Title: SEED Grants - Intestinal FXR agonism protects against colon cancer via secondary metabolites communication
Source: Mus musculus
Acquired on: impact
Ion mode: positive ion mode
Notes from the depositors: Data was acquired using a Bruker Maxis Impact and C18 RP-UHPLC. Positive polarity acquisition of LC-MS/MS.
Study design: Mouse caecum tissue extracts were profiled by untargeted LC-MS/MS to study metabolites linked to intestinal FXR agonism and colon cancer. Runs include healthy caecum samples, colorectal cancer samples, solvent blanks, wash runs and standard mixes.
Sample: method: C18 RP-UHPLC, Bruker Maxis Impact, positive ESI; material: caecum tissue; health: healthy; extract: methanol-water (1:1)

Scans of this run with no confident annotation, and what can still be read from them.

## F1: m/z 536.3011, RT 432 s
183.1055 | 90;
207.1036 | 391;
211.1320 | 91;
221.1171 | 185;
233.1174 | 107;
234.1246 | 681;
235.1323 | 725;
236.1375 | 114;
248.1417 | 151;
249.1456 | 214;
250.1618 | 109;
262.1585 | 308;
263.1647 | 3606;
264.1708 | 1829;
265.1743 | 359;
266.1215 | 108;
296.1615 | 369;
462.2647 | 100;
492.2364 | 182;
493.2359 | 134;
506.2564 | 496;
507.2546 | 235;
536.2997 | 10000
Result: Formula candidates: C27H47NNaO6S+ 0.18. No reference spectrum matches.

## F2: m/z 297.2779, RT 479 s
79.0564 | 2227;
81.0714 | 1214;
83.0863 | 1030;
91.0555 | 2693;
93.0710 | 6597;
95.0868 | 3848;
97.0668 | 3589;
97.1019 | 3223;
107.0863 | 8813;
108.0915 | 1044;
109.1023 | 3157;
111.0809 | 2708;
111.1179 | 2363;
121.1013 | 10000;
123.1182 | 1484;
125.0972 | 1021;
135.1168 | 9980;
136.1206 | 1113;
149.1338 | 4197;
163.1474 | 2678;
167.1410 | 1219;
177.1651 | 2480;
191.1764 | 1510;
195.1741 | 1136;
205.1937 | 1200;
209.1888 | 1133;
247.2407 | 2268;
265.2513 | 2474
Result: A weak lead: FA 18:1 methyl ester, C19H36O2, [M+H]+. A better scan would help confirm this.
Fragment ions: 195.1741 C13H23O+ loss of C6H14O; 163.1474 C12H19+ loss of C7H18O2; 135.1168 C10H15+ loss of C9H22O2; 125.0972 C8H13O+ loss of C11H24O; 121.1013 C9H13+ loss of C10H24O2; 111.1179 C8H15+ loss of C11H22O2; 111.0809 C7H11O+ loss of C12H26O; 107.0863 C8H11+ loss of C11H26O2; 97.1019 C7H13+; 93.0710 C7H9+; 83.0863 C6H11+

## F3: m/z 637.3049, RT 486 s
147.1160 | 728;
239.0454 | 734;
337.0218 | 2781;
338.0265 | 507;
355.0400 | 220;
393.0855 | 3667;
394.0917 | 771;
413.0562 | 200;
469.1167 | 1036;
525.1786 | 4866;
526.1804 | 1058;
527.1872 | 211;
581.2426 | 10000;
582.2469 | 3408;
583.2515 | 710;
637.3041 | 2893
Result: Ion formula probably C33H51O8P2+.
Fragment ions: 637.3041 precursor; 581.2426 C29H43O8P2+ loss of C4H8; 525.1786 C25H35O8P2+ loss of C8H16; 469.1167 C21H27O8P2+ loss of C12H24; 393.0855 C15H23O8P2+; 239.0454 C4H17O7P2+
Possible structures for C33H50O8P2 [M+H]+ (probability): CC(C)(C)c1ccc(OP2(=O)OCC3(CO2)COP(=O)(Oc2ccc(C(C)(C)C)cc2C(C)(C)C)OC3)c(C(C)(C)C)c1 47%; other 53%

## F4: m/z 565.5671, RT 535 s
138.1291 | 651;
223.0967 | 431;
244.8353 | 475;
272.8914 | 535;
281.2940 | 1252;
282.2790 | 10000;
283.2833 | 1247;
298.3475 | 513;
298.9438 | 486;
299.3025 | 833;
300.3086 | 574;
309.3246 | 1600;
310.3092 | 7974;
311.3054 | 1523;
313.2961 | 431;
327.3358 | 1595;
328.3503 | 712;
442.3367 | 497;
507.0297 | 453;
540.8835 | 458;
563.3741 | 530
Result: The ion is C36H73N2O2+. A better scan would help confirm this.

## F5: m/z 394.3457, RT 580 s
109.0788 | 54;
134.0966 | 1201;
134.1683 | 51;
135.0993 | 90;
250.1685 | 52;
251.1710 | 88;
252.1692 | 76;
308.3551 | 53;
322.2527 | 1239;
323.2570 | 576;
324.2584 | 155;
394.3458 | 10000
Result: [M+H]+ of C28H43N; probably DODPA, CC(C)(C)CC(C)(C)c1ccc(Nc2ccc(C(C)(C)CC(C)(C)C)cc2)cc1 or a near isomer. Likely class: Benzene and substituted derivatives. A better scan would help confirm this.
Fragment ions: 394.3458 precursor; 322.2527 C23H32N+ loss of C5H12; 134.0966 C9H12N+
Possible structures for C28H43N [M+H]+ (probability): DODPA, CC(C)(C)CC(C)(C)c1ccc(Nc2ccc(C(C)(C)CC(C)(C)C)cc2)cc1 43%; CCCCCC(C)(C)c1ccc(Nc2ccc(C(C)(C)CCCCC)cc2)cc1 9%; CCCC(C)C(C)(C)c1ccc(Nc2ccc(C(C)(C)C(C)CCC)cc2)cc1 3%; other 45%

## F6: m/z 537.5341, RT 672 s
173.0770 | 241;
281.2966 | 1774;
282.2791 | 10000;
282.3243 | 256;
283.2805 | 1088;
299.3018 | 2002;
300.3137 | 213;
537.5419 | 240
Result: Ion C34H69N2O2+, likely [M+H]+ of C34H68N2O2; structure open. A better scan would help confirm this.
Fragment ions: 537.5419 precursor; 282.2791 C18H36NO+; 281.2966 C18H37N2+
Possible structures for C34H68N2O2 [M+H]+ (probability): N-[2-(hexadecanoylamino)ethyl]hexadecanamide, CCCCCCCCCCCCCCCC(=O)NCCNC(=O)CCCCCCCCCCCCCCC 45%; other 55%

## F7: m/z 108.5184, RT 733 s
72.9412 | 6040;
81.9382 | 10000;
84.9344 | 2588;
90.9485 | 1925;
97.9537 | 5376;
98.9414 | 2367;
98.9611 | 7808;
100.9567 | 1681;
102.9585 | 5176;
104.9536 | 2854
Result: Likely inorganic or metal-containing ion. A better scan would help confirm this.

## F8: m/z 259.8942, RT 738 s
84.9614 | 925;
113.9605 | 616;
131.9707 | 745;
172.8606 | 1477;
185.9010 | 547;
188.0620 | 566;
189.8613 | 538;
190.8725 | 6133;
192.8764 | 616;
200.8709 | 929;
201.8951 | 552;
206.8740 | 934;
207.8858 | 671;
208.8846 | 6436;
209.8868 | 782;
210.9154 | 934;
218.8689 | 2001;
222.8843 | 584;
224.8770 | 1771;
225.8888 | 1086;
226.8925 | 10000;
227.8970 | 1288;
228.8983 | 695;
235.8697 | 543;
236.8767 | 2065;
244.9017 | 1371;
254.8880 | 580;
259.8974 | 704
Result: Likely inorganic or metal-containing ion.

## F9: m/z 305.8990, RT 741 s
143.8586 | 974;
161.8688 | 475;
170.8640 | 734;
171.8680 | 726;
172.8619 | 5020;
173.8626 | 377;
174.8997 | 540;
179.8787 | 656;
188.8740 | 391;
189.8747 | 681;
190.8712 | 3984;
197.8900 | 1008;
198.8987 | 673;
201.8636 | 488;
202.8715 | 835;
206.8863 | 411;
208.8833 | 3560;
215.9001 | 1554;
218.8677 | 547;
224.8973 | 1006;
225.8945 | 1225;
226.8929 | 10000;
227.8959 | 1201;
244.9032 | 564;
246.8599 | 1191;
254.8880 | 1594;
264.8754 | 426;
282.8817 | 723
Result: Likely inorganic or metal-containing ion.

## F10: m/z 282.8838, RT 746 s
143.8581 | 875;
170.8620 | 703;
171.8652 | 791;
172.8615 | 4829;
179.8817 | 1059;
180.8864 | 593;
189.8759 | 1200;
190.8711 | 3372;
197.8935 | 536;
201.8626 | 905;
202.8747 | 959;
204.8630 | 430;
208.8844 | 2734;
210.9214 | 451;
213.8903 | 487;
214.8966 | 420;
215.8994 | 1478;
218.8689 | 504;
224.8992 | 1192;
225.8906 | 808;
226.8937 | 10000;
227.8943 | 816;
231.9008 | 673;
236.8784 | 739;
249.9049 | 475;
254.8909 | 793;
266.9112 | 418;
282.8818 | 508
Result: Likely inorganic or metal-containing ion.

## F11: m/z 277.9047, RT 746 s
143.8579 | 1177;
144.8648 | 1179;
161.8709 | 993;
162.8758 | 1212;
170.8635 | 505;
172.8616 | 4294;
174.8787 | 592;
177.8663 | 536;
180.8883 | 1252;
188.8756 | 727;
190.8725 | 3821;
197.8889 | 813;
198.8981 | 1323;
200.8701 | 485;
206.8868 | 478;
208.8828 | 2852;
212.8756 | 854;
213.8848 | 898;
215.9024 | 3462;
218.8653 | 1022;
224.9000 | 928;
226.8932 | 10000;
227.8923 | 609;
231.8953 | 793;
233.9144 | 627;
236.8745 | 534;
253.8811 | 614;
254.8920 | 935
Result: Likely inorganic or metal-containing ion.

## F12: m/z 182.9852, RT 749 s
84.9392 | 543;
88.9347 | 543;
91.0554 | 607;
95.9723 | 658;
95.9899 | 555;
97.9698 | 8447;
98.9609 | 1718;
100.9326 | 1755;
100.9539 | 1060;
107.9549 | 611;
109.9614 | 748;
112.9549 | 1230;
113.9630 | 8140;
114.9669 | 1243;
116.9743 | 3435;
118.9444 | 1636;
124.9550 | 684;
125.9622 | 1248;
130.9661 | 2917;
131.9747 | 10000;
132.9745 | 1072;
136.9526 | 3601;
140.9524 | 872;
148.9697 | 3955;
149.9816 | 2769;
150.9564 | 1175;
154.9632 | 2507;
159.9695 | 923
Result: Likely inorganic or metal-containing ion.
